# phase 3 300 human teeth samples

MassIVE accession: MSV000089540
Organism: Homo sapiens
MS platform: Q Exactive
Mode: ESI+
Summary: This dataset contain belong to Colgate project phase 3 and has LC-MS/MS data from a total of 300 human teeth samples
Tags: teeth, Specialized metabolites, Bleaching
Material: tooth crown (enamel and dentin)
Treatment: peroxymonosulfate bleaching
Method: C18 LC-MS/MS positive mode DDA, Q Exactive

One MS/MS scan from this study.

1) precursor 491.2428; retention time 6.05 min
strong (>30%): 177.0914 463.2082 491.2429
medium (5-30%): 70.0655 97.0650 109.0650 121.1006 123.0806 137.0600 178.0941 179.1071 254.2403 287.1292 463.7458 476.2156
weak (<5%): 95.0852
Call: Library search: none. Formula: undetermined. Fragments with one fitting formula: 109.0650 C7H9O+, 97.0650 C6H9O+, 70.0655 C4H8N+.
